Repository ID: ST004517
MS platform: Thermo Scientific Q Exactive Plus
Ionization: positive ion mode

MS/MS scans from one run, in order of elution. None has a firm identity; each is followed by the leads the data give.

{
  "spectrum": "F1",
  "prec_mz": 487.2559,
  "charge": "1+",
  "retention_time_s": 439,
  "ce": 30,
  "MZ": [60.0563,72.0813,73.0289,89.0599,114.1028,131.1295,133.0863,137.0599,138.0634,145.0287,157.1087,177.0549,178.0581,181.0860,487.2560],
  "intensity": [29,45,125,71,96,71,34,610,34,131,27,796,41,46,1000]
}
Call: Ranked ion formulas (unconfirmed): C25H35N4O6+ 0.47. Small ions: 131.1295 C5H15N4+, 89.0599 C4H9O2+, 73.0289 C3H5O2+, 72.0813 C4H10N+.

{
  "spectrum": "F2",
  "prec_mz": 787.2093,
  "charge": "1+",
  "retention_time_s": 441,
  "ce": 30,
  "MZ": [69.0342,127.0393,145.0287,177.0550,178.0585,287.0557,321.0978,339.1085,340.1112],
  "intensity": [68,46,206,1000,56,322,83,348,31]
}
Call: Tentatively COc1cc(C=CC(=O)OCC2OC(Oc3c(-c4ccc(O)cc4)oc4cc(OC5OC(CO)C(O)C(O)C5O)cc(O)c4c3=O)C(O)C(O)C2O)ccc1O or a related isomer (C37H38O19, [M+H]+). Likely class: Flavonoids.
Annotated peaks: 69.0342: C4H5O+; 127.0393: C6H7O3+; 145.0287: C9H5O2+; 177.0550: C10H9O3+; 287.0557: C15H11O6+; 321.0978: C16H17O7+; 339.1085: C16H19O8+
Chance of each structure for C37H38O19 [M+H]+: 9% COc1cc(C=CC(=O)OCC2OC(OC3C(Oc4c(-c5ccc(O)cc5)oc5cc(O)cc(O)c5c4=O)OC(CO)C(O)C3O)C(O)C(O)C2O)ccc1O; 5% COc1cc(C=CC(=O)OCC2OC(Oc3c(-c4ccc(O)cc4)oc4cc(OC5OC(CO)C(O)C(O)C5O)cc(O)c4c3=O)C(O)C(O)C2O)ccc1O; 5% COc1cc(C=CC(=O)OC2C(Oc3cc(O)c4c(=O)c(OC5OC(CO)C(O)C(O)C5O)c(-c5ccc(O)cc5)oc4c3)OC(CO)C(O)C2O)ccc1O; 4% Allivictoside F, COc1cc(C=CC(=O)OC2C(Oc3c(-c4ccc(O)cc4)oc4cc(OC5OC(CO)C(O)C(O)C5O)cc(O)c4c3=O)OC(CO)C(O)C2O)ccc1O; 77% something else

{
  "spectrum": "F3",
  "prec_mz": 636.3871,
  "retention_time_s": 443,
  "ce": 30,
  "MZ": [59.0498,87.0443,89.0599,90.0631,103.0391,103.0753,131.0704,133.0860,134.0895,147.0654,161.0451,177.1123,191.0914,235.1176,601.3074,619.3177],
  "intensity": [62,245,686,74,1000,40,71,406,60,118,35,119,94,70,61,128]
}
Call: [M+H]+ of C28H58O15, probably HO-PEG14-OH, OCCOCCOCCOCCOCCOCCOCCOCCOCCOCCOCCOCCOCCOCCO. Likely class: Organooxygen compounds. The selected precursor is its M+1 isotope peak. The spectrum may be mixed.

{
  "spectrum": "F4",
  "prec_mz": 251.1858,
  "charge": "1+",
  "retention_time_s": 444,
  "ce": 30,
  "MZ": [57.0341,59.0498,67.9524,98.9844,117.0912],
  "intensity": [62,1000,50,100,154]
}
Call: [M+H]+ of C12H26O5; best candidate, uncertain: Tetrapropylene glycol, CC(O)COC(C)COC(C)COC(C)CO.
Annotated peaks: 57.0341: C3H5O+; 59.0498: C3H7O+; 117.0912: C6H13O2+
Chance of each structure for C12H26O5 [M+H]+: 53% Tetrapropylene glycol, CC(O)COC(C)COC(C)COC(C)CO; 7% CC(O)COCC(C)OC(C)COCC(C)O; 6% 1-[2-[2-(2-hydroxypropoxy)propoxy]propoxy]propan-2-ol, CC(O)COCC(C)OCC(C)OCC(C)O; 4% 3-[3-[3-(3-hydroxypropoxy)propoxy]propoxy]propan-1-ol, OCCCOCCCOCCCOCCCO; 30% something else

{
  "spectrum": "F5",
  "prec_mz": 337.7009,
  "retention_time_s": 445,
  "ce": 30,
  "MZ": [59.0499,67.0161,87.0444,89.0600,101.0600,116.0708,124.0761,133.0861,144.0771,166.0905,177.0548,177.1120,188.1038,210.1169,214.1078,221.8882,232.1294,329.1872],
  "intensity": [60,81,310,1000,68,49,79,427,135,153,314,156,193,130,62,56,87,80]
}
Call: Small ions: 124.0761 C7H10NO+, 101.0600 C5H9O2+, 89.0600 C4H9O2+, 87.0444 C4H7O2+, 59.0499 C3H7O+. Possible markers: 89.0600 (polyethylene glycol unit).

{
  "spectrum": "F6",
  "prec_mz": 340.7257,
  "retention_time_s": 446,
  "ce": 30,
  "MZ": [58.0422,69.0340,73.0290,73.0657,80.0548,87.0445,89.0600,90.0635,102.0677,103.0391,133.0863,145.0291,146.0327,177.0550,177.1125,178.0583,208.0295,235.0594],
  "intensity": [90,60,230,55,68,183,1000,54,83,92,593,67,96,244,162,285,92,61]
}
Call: Small ions: 103.0391 C4H7O3+, 89.0600 C4H9O2+, 87.0445 C4H7O2+, 73.0290 C3H5O2+, 69.0340 C4H5O+. Possible markers: 89.0600 (polyethylene glycol unit). The spectrum may be mixed.

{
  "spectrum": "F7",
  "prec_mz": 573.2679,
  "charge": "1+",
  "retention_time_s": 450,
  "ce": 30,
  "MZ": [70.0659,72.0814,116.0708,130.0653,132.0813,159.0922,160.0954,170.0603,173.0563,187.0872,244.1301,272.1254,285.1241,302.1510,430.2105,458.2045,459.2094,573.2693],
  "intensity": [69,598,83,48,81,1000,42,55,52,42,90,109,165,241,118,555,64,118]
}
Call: Tentative composition C27H37N6O8+.
Annotated peaks: 70.0659: C4H8N+; 72.0814: C4H10N+; 116.0708: C5H10NO2+; 130.0653: C9H8N+; 132.0813: C9H10N+; 159.0922: C10H11N2+; 170.0603: C11H8NO+; 187.0872: C11H11N2O+; 244.1301: C10H18N3O4+; 285.1241: C16H17N2O3+; 302.1510: C16H20N3O3+; 458.2045: C22H28N5O6+; 573.2693: precursor

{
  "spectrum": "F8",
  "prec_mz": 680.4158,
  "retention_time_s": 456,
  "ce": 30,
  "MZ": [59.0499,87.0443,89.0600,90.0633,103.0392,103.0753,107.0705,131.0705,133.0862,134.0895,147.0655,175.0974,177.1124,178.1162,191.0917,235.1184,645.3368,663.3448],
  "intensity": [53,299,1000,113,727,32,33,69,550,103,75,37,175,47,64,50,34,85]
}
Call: [M+H]+ of C30H62O16; best candidate, uncertain: HO-PEG15-OH, OCCOCCOCCOCCOCCOCCOCCOCCOCCOCCOCCOCCOCCOCCOCCO. The selected precursor is its M+1 isotope peak. The spectrum may be mixed.
